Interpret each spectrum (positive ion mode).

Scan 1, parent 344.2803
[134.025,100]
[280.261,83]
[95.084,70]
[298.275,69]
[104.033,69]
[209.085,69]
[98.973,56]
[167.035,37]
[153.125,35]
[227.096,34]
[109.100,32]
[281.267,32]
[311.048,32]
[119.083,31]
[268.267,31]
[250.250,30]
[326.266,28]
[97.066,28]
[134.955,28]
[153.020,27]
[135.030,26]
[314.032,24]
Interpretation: Losses from the precursor: CH2O2 to 298.275. Fragments with one fitting formula: 104.033 C3H6NO3+, 97.066 C6H9O+. Retention 462 s.

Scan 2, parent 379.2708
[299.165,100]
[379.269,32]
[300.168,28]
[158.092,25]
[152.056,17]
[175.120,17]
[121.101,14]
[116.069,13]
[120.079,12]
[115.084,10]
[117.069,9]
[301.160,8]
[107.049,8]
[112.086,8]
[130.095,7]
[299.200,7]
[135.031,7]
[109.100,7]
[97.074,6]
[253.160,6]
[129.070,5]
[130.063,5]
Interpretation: Fragments with one fitting formula: 121.101 C9H13+, 116.069 C5H10NO2+, 115.084 C5H11N2O+. Retention 456 s.

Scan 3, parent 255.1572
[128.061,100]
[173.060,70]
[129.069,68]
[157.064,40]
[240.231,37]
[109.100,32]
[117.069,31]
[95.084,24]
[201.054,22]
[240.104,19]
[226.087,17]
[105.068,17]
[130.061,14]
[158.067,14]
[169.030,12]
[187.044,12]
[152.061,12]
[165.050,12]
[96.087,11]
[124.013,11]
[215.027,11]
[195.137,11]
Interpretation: Losses from the precursor: C2H4O2 to 195.137, C6H10O4 to 109.100. Retention 445 s.

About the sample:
Source: Photorhabdus or Xenorhabdus
Instrument: impact
Preparation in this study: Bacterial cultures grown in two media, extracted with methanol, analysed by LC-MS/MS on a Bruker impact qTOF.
Material: bacterial culture extract
Method: Bruker impact qTOF LC-MS/MS
Extract: methanol
Study: PhotoXeno Thai screen
MassIVE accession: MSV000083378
